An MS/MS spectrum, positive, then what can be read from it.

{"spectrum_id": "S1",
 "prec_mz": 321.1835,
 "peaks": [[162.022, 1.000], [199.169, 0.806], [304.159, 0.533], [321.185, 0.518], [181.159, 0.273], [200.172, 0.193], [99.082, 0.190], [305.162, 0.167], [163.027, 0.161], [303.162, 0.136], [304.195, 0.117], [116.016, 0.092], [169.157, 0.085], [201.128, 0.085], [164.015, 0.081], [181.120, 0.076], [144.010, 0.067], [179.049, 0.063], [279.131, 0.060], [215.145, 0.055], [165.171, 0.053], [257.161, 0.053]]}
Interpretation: Losses from the precursor: NH3 to 304.159. Ranked ion formulas (unconfirmed): C14H29N2O4S+ (72% of fragment height). If right, neutral C14H28N2O4S, [M+H]+. Assuming C14H29N2O4S+: assigned ions: 304.159 C14H26NO4S+, 215.145 C12H23OS+, 199.169 C12H23O2+, 181.159 C12H21O+, 181.120 C6H17N2O4+, 179.049 C5H11N2O3S+, 169.157 C11H21O+, 162.022 C5H8NO3S+, 116.016 C4H6NOS+, 99.082 C6H11O+. Eluted at 200 s.

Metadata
Organism or sample type: Homo sapiens
Acquired on: maXis
Preparation in this study: Swabs extracted in 50:50 ethanol-water, dried and resuspended with internal standards; UPLC C18 reverse phase, Maxis Impact II QTOF, positive ESI, data-dependent MS/MS.
Time: Week 9
Material: skin swab, armpit
Clinical group: healthy
Method: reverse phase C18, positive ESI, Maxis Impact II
Study: Lululemon clothes study
